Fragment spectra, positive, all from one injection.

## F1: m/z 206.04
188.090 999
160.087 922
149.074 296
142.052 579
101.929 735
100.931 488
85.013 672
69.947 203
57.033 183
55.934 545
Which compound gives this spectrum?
Reads as inorganic or metal-containing ion. This scan alone may not settle the call. Confidence 0.78. Eluted at 2.0 min.

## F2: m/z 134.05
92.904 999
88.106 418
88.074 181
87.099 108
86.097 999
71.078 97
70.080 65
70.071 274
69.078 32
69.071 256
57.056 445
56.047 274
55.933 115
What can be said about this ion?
Reads as inorganic or metal-containing ion. This scan alone may not settle the call. Confidence 0.78. Eluted at 2.0 min.

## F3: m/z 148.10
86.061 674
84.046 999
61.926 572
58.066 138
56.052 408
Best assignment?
Reads as inorganic or metal-containing ion. This scan alone may not settle the call. Confidence 0.78. Eluted at 2.0 min.

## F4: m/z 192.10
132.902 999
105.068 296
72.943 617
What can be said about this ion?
Reads as inorganic or metal-containing ion. This scan alone may not settle the call. Confidence 0.78. Eluted at 2.0 min.

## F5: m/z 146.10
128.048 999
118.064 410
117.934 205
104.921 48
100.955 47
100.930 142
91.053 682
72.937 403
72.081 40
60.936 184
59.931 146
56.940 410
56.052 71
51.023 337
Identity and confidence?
Reads as inorganic or metal-containing ion. This scan alone may not settle the call. Confidence 0.78. Eluted at 2.0 min.

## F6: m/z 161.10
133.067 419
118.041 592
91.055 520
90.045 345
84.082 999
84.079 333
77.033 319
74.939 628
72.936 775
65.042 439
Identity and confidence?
Reads as inorganic or metal-containing ion. This scan alone may not settle the call. Confidence 0.78. Eluted at 2.0 min.

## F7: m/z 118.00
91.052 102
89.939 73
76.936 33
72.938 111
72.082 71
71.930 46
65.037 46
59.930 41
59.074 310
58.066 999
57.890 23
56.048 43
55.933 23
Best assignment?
Reads as inorganic or metal-containing ion. This scan alone may not settle the call. Confidence 0.78. Eluted at 2.0 min.

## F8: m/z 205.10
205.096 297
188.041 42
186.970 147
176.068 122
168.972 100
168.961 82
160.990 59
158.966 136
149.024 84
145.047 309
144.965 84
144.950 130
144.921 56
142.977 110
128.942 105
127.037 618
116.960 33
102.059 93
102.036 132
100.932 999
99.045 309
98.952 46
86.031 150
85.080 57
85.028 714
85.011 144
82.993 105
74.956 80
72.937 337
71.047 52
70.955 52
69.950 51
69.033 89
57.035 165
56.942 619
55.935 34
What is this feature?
Reads as inorganic or metal-containing ion. This scan alone may not settle the call. Confidence 0.78. Eluted at 2.0 min.

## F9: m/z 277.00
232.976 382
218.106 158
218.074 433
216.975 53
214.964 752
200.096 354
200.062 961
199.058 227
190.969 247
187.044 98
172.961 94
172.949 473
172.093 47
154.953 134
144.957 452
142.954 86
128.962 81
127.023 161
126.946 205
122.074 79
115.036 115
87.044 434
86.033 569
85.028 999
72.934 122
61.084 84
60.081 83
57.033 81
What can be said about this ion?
Reads as inorganic or metal-containing ion. This scan alone may not settle the call. Confidence 0.78. Eluted at 2.0 min.

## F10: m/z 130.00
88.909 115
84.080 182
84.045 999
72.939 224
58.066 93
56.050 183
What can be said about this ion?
Reads as inorganic or metal-containing ion. This scan alone may not settle the call. Confidence 0.78. Eluted at 2.0 min.

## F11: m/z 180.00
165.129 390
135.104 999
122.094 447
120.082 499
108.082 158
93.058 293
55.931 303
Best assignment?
Reads as inorganic or metal-containing ion. This scan alone may not settle the call. Confidence 0.78. Eluted at 2.0 min.

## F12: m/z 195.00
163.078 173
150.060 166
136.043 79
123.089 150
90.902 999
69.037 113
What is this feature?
Reads as inorganic or metal-containing ion. This scan alone may not settle the call. Confidence 0.78. Eluted at 2.0 min.

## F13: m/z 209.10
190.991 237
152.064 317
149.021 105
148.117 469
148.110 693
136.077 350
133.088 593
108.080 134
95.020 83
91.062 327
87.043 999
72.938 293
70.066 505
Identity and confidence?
Reads as inorganic or metal-containing ion. This scan alone may not settle the call. Confidence 0.78. Eluted at 2.0 min.

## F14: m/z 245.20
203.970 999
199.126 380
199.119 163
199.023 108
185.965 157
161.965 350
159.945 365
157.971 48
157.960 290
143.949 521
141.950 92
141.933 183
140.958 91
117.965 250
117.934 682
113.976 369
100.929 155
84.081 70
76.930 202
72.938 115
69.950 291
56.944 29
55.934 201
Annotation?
Reads as inorganic or metal-containing ion. This scan alone may not settle the call. Confidence 0.78. Eluted at 2.0 min.

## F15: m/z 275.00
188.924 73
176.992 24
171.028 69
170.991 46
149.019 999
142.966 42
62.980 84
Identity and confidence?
Reads as inorganic or metal-containing ion. This scan alone may not settle the call. Confidence 0.78. Eluted at 2.0 min.

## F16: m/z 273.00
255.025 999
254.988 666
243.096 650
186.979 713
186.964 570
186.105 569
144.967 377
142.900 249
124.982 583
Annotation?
Reads as inorganic or metal-containing ion. This scan alone may not settle the call. Confidence 0.78. Eluted at 2.0 min.

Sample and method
Species: Mus musculus
Acquired on: ABI Sciex 5600 TripleTOF
Study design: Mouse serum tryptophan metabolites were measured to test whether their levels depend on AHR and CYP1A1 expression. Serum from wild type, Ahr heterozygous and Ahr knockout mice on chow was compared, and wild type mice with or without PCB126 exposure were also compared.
Run details: genotype: Ahr knockout (Ahr-/-); material: serum; treatment: none (chow diet); chromatography: Reversed phase; ACQUITY UPLC BEH C18 (100 x 2.1mm,1.7um)
Title: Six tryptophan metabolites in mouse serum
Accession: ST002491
